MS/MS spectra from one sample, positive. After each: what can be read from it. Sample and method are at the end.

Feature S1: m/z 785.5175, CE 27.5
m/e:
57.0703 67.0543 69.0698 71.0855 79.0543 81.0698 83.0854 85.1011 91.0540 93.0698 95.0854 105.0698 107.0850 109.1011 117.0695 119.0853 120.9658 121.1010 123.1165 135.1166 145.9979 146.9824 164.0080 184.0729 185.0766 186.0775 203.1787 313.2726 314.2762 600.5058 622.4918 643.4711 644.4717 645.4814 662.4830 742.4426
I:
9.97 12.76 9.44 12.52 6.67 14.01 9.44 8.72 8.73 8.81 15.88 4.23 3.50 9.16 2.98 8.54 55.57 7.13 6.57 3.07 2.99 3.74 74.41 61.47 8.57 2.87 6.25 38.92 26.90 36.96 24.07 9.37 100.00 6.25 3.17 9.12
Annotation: Ion formula probably C42H75NO10P+. What was isolated is the M+1 isotope of that ion. The spectrum may be mixed. Retention time: 14.8 min.

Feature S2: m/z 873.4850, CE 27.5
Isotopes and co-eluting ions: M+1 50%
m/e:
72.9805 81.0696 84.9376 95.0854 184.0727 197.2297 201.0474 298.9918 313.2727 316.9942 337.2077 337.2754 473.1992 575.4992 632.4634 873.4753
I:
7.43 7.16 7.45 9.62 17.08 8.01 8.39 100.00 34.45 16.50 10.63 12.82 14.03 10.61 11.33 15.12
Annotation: Small ions: 95.0854 C7H11+, 81.0696 C6H9+. No formula scored well. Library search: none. Retention time: 14.8 min.

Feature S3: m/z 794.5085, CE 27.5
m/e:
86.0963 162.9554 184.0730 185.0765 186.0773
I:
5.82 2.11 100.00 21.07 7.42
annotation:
[C5H12N+] - - - -
Annotation: Tentatively PE-NMe(16:0/20:3(8Z,11Z,14Z)), CCCCCC=CCC=CCC=CCCCCCCC(=O)OC(COC(=O)CCCCCCCCCCCCCCC)COP(=O)(O)OCCNC or a related isomer (C42H78NO8P, [M+K]+). This ion alone may not settle the call. The spectrum may be mixed. Retention time: 14.8 min.

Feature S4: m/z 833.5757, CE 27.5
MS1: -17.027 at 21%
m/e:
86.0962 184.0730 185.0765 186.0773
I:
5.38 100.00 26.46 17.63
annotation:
[C5H12N+] - - -
Annotation: Ion formula probably C47H82N2O8P+. This ion alone may not settle the call. Retention time: 14.8 min.

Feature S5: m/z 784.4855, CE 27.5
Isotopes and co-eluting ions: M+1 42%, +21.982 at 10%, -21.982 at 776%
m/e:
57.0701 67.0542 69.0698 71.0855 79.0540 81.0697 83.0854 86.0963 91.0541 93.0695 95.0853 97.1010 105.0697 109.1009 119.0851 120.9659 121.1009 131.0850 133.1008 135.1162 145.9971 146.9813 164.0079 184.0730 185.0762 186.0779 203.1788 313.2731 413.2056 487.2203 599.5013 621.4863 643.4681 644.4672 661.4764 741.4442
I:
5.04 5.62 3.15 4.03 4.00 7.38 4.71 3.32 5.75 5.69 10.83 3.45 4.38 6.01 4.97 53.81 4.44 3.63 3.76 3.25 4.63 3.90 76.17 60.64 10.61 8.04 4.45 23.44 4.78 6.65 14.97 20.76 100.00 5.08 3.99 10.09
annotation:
[C4H9+] [C5H7+] - [C5H11+] - [C6H9+] [C6H11+] - [C7H7+] [C7H9+] [C7H11+] - [C8H9+] [C8H13+] [C9H11+] - [C9H13+] - - - [C2H6NNaO3P+] - [C2H8NNaO4P+] - - - [C15H23+] [C19H37O3+] [C19H35NaO6P+] [C25H37NaO6P+] - - [C41H64NaO4+ (loss of C2H8NO4P)] [C42H62NO4+ (loss of CH10NaO4P)] - [C41H67NaO8P+ (loss of C2H5N)]
Annotation: Ion formula probably C43H72NNaO8P+. Retention time: 14.7 min.

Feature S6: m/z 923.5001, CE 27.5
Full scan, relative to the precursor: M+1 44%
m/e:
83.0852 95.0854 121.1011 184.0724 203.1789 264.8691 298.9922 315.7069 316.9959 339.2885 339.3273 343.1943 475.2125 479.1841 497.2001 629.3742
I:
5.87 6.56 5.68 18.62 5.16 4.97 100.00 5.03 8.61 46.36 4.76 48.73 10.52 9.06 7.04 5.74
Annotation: Small ions: 121.1011 C9H13+, 95.0854 C7H11+, 83.0852 C6H11+. No formula scored well. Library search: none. Retention time: 14.7 min.

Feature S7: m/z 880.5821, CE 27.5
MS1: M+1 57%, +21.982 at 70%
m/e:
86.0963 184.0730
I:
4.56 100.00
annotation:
[C5H12N+] -
Annotation: Ion formula probably C52H83NO8P+. Retention time: 14.7 min.

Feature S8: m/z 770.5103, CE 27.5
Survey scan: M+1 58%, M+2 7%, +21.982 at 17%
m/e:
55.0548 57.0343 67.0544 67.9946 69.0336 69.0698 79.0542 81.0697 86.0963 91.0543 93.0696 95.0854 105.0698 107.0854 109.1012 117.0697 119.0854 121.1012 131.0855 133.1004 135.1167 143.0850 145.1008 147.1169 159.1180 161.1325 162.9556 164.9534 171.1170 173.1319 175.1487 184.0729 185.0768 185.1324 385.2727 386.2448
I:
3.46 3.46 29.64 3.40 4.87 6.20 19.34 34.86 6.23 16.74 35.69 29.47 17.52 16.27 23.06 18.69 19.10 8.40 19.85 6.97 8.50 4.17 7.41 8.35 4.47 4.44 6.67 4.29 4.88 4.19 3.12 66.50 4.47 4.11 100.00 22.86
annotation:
- - [C5H7+] - [C4H5O+] [C5H9+] [C6H7+] [C6H9+] [C5H12N+] [C7H7+] [C7H9+] [C7H11+] [C8H9+] [C8H11+] [C8H13+] [C9H9+] [C9H11+] [C9H13+] [C10H11+] [C10H13+] [C10H15+] [C11H11+] [C11H13+] [C11H15+] - [C12H17+] - - [C13H15+] [C13H17+] - - - [C14H17+] [C25H37O3+] [C20H37NO4P+]
Annotation: Ion formula probably C45H73NO7P+. Retention time: 14.7 min.

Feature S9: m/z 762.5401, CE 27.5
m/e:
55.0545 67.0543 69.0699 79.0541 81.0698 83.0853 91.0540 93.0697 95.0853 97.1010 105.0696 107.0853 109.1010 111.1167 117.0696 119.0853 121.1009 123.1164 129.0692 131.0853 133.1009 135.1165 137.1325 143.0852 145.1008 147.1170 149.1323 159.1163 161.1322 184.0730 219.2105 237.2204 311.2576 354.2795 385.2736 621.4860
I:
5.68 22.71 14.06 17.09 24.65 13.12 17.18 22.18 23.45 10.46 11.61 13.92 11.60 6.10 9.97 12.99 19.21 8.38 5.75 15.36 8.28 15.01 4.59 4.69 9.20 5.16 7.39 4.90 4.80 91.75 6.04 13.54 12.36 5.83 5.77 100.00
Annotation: Small ions: 149.1323 C11H17+, 147.1170 C11H15+, 145.1008 C11H13+, 135.1165 C10H15+, 133.1009 C10H13+, 131.0853 C10H11+, 129.0692 C10H9+, 123.1164 C9H15+, 121.1009 C9H13+, 119.0853 C9H11+, 117.0696 C9H9+, 111.1167 C8H15+, 109.1010 C8H13+, 107.0853 C8H11+, 105.0696 C8H9+, 97.1010 C7H13+, 95.0853 C7H11+, 93.0697 C7H9+, 91.0540 C7H7+, 83.0853 C6H11+, 81.0698 C6H9+, 79.0541 C6H7+, 69.0699 C5H9+, 67.0543 C5H7+, 55.0545 C4H7+. Possible markers: 91.0540 (benzyl or tropylium). No formula scored well. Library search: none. The spectrum may be mixed. Retention time: 14.7 min.

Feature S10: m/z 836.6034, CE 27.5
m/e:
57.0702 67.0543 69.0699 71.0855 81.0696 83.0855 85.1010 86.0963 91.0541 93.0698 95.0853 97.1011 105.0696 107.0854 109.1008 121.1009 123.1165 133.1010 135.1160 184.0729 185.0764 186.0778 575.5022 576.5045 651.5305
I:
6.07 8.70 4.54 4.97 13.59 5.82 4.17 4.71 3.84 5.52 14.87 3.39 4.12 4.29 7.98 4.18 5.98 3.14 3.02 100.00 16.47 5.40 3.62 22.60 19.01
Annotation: Ion formula probably C48H85NO8P+. What was isolated is the M+2 isotope of that ion. The spectrum may be mixed. Retention time: 14.7 min.

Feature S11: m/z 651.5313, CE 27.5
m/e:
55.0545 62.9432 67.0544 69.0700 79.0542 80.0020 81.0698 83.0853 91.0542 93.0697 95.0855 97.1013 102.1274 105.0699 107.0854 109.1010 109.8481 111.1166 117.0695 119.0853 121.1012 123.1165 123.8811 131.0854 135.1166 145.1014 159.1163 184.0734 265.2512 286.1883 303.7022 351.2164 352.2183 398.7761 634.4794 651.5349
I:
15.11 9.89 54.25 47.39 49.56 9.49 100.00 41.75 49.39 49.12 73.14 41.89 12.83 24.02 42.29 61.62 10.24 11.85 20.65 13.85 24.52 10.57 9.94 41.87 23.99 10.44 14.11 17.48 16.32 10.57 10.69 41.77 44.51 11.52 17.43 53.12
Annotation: Small ions: 159.1163 C12H15+, 145.1014 C11H13+, 135.1166 C10H15+, 131.0854 C10H11+, 123.1165 C9H15+, 121.1012 C9H13+, 119.0853 C9H11+, 117.0695 C9H9+, 111.1166 C8H15+, 109.1010 C8H13+, 107.0854 C8H11+, 105.0699 C8H9+, 102.1274 C6H16N+, 97.1013 C7H13+, 95.0855 C7H11+, 93.0697 C7H9+, 91.0542 C7H7+, 83.0853 C6H11+, 81.0698 C6H9+, 79.0542 C6H7+, 69.0700 C5H9+, 67.0544 C5H7+, 55.0545 C4H7+. Possible markers: 91.0542 (benzyl or tropylium). No formula scored well. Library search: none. Retention time: 14.7 min.

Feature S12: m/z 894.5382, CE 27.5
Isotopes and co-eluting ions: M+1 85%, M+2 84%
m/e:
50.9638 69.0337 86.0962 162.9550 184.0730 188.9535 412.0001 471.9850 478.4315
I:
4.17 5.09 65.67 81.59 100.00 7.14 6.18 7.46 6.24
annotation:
[CK+] [C4H5O+] [C5H12N+] [C2H5KO4P+] - - - - -
Annotation: Probably PC 42:9, C50H82NO8P, as [M+K]+. This ion alone may not settle the call. Retention time: 14.9 min.

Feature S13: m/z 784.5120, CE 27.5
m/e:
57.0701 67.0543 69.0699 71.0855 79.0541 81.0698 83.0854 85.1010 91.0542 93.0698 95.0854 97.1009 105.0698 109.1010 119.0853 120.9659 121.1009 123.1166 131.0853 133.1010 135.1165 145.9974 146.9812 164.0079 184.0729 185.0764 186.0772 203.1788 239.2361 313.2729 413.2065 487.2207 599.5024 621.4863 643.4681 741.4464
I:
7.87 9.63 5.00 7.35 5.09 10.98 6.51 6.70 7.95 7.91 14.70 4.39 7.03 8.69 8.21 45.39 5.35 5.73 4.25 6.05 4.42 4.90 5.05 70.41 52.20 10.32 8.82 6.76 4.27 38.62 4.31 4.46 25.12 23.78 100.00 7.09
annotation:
[C4H9+] [C5H7+] [C5H9+] [C5H11+] [C6H7+] [C6H9+] [C6H11+] [C6H13+] [C7H7+] [C7H9+] [C7H11+] [C7H13+] [C8H9+] [C8H13+] [C9H11+] - [C9H13+] [C9H15+] [C10H11+] [C10H13+] [C10H15+] - - - - - - [C15H23+] [C16H31O+] [C19H37O3+] - - [C39H67O4+ (loss of C3H8NO6P)] - [C36H68O7P+ (loss of C6H7NO3)] -
Annotation: C42H75NO10P+; most likely C42H74NO10P as [M+H]+. No structure assigned. Likely class: Glycerophospholipids. The spectrum may be mixed. Retention time: 14.8 min.

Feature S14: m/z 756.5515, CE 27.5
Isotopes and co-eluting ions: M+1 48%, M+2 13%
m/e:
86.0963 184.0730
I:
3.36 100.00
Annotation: C42H79NO8P+; most likely C42H78NO8P as [M+H]+. No structure assigned. Likely class: Glycerophospholipids. Retention time: 14.9 min.

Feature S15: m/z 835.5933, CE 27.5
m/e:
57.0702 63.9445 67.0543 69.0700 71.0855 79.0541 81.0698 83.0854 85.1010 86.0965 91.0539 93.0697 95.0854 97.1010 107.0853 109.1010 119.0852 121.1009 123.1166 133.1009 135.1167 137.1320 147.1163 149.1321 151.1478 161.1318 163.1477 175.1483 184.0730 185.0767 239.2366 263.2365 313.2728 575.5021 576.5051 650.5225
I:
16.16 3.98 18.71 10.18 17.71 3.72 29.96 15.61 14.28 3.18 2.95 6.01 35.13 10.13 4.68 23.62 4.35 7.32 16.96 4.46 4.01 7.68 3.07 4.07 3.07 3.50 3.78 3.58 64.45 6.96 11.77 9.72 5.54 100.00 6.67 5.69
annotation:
[C4H9+] - [C5H7+] [C5H9+] [C5H11+] - [C6H9+] [C6H11+] [C6H13+] - - [C7H9+] [C7H11+] [C7H13+] [C8H11+] [C8H13+] [C9H11+] [C9H13+] [C9H15+] [C10H13+] [C10H15+] [C10H17+] - [C11H17+] - - - - - - [C16H31O+] [C18H31O+] [C19H37O3+] [C37H67O4+] - -
Annotation: Ion formula probably C47H84N2O8P+. The spectrum may be mixed. Retention time: 14.9 min.

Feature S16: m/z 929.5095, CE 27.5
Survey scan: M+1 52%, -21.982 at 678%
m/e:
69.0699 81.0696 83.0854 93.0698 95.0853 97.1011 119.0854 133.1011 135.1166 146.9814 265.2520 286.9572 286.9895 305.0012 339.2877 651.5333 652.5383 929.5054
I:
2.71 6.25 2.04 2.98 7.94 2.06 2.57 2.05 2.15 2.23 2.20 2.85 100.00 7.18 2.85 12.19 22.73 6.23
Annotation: Small ions: 95.0853 C7H11+, 81.0696 C6H9+. No formula scored well. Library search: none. Retention time: 14.7 min.

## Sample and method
Instrument: Thermo Q Exactive Orbitrap
Run type: pooled QC
Method: positive mode
This injection: genotype: WT; sample source: Heart; treatment: Control Diet
Data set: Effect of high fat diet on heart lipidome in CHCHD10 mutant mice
